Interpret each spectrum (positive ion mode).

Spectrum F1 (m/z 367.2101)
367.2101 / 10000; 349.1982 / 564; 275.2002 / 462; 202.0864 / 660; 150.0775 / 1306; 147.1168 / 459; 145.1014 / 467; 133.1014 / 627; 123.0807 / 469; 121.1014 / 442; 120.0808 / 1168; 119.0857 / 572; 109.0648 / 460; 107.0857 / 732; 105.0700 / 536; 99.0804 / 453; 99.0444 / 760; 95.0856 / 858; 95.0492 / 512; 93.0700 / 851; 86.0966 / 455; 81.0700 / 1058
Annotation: Low-mass fragments fit 147.1168 C11H15+, 145.1014 C11H13+, 133.1014 C10H13+, 121.1014 C9H13+, 120.0808 C8H10N+, 119.0857 C9H11+, 107.0857 C8H11+, 105.0700 C8H9+, 95.0856 C7H11+, 93.0700 C7H9+, 86.0966 C5H12N+, 81.0700 C6H9+. Often a marker: 120.0808 (phenylalanine immonium), 86.0966 (leucine or isoleucine immonium); isomers are possible. Formula: undetermined. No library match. It comes off at 155 s.

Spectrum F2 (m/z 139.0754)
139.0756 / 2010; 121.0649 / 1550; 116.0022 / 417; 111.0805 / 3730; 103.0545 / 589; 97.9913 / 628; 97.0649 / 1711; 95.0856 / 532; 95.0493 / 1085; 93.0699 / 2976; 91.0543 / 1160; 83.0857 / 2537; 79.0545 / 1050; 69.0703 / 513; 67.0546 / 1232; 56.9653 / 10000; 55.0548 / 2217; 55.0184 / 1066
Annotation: The ion is C8H11O2+. Possibly formed in the source. It comes off at 155 s.
Assigned peaks: 139.0756 = C8H11O2+ precursor | 121.0649 = C8H9O+ (H2O lost) | 111.0805 = C7H11O+ (CO lost) | 103.0545 = C8H7+ (2 H2O lost) | 97.0649 = C6H9O+ (C2H2O lost) | 95.0856 = C7H11+ (CO2 lost) | 95.0493 = C6H7O+ (C2H4O lost) | 93.0699 = C7H9+ (CH2O2 lost) | 91.0543 = C7H7+ (CH4O2 lost) | 83.0857 = C6H11+ (C2O2 lost) | 79.0545 = C6H7+ (C2H4O2 lost) | 69.0703 = C5H9+ (C3H2O2 lost) | 67.0546 = C5H7+ (C3H4O2 lost) | 55.0548 = C4H7+ (C4H4O2 lost) | 55.0184 = C3H3O+ (C5H8O lost)

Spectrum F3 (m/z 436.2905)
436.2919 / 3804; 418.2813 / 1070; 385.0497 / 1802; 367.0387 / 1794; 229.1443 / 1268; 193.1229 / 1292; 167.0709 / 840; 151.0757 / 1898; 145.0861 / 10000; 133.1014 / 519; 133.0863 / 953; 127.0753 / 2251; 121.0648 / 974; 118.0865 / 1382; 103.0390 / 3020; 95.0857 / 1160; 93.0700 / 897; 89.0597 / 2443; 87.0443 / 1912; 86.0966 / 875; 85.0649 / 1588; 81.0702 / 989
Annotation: Best ion formula, uncertain: C21H42NO8+. Another ion of the same compound would help confirm this. It comes off at 155 s.
Assigned peaks: 436.2919 = C21H42NO8+ precursor | 418.2813 = C21H40NO7+ (H2O lost) | 229.1443 = C12H21O4+ | 193.1229 = C12H17O2+ | 167.0709 = C9H11O3+ | 151.0757 = C9H11O2+ | 145.0861 = C7H13O3+ | 133.1014 = C10H13+ | 133.0863 = C6H13O3+ | 127.0753 = C7H11O2+ | 121.0648 = C8H9O+ | 118.0865 = C5H12NO2+ | 103.0390 = C4H7O3+ | 95.0857 = C7H11+ | 93.0700 = C7H9+ | 89.0597 = C4H9O2+ | 87.0443 = C4H7O2+ | 86.0966 = C5H12N+ | 85.0649 = C5H9O+ | 81.0702 = C6H9+

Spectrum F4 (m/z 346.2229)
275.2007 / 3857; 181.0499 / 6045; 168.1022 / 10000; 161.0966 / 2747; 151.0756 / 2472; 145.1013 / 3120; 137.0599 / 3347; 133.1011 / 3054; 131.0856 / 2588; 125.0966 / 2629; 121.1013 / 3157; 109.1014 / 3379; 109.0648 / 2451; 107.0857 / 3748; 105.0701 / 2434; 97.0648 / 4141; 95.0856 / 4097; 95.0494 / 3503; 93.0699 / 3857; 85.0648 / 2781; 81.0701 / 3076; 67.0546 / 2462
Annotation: Best ion formula, uncertain: C17H32NO6+. This scan alone may not settle the call. It comes off at 156 s.
Assigned peaks: 181.0499 = C9H9O4+ (C8H23NO2 lost) | 168.1022 = C9H14NO2+ (C8H18O4 lost) | 161.0966 = C11H13O+ (C6H19NO5 lost) | 151.0756 = C9H11O2+ (C8H21NO4 lost) | 145.1013 = C11H13+ | 137.0599 = C8H9O2+ | 133.1011 = C10H13+ | 131.0856 = C10H11+ | 125.0966 = C8H13O+ | 121.1013 = C9H13+ | 109.1014 = C8H13+ | 109.0648 = C7H9O+ | 107.0857 = C8H11+ | 105.0701 = C8H9+ | 97.0648 = C6H9O+ | 95.0856 = C7H11+ | 95.0494 = C6H7O+ | 93.0699 = C7H9+ | 85.0648 = C5H9O+ | 81.0701 = C6H9+ | 67.0546 = C5H7+

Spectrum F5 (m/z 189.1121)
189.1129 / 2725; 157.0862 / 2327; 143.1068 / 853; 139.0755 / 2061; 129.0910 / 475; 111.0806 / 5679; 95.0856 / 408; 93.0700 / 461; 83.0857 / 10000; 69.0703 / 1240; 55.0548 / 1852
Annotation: Tentatively Suberic acid monomethyl ester, COC(=O)CCCCCCC(=O)O (C9H16O4, [M+H]+). It comes off at 156 s.
Chance of each structure for C9H16O4 [M+H]+: Suberic acid monomethyl ester, COC(=O)CCCCCCC(=O)O (0.58) | Azelaic acid, O=C(O)CCCCCCCC(=O)O (0.10) | something else (0.32)
Assigned peaks: 189.1129 = C9H17O4+ precursor | 157.0862 = C8H13O3+ (CH4O lost) | 143.1068 = C8H15O2+ (CH2O2 lost) | 139.0755 = C8H11O2+ (CH6O2 lost) | 129.0910 = C7H13O2+ (C2H4O2 lost) | 111.0806 = C7H11O+ (C2H6O3 lost) | 95.0856 = C7H11+ (C2H6O4 lost) | 93.0700 = C7H9+ (C2H8O4 lost) | 83.0857 = C6H11+ (C3H6O4 lost) | 69.0703 = C5H9+ (C4H8O4 lost) | 55.0548 = C4H7+ (C5H10O4 lost)

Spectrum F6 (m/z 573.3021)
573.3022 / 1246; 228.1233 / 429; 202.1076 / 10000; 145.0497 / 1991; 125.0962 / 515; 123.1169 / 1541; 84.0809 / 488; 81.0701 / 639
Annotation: Low-mass fragments fit 123.1169 C9H15+, 81.0701 C6H9+. Candidate ion formulas, none certain: C27H45N2O11+ (96% of fragment height). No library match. It comes off at 158 s.

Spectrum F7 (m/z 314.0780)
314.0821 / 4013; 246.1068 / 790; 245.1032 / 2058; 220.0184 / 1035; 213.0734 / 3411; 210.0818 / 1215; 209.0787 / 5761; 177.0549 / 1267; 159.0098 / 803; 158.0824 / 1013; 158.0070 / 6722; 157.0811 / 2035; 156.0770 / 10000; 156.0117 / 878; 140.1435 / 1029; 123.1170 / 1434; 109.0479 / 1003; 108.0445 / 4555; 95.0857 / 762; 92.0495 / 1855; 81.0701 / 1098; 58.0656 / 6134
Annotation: Low-mass fragments fit 123.1170 C9H15+, 95.0857 C7H11+, 92.0495 C6H6N+, 81.0701 C6H9+, 58.0656 C3H8N+. Formula: undetermined. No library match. It comes off at 158 s.

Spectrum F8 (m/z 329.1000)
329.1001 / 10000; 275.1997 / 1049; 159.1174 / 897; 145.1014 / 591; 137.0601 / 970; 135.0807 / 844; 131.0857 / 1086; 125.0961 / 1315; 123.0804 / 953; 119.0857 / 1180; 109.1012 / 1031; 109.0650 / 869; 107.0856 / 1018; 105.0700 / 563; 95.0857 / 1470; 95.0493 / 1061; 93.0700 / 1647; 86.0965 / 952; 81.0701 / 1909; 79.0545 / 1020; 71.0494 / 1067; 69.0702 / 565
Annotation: Low-mass fragments fit 159.1174 C12H15+, 145.1014 C11H13+, 131.0857 C10H11+, 119.0857 C9H11+, 109.1012 C8H13+, 107.0856 C8H11+, 105.0700 C8H9+, 95.0857 C7H11+, 93.0700 C7H9+, 86.0965 C5H12N+, 81.0701 C6H9+, 79.0545 C6H7+, 69.0702 C5H9+. Often a marker: 86.0965 (leucine or isoleucine immonium); isomers are possible. Formula: undetermined. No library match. It comes off at 159 s.

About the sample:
Source given for the study: environmental samples
Instrument: Q Exactive
Preparation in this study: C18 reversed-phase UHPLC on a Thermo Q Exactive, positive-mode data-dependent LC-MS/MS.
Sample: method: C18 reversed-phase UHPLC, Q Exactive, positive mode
Project: EMP 500 Metabolomics
Tags: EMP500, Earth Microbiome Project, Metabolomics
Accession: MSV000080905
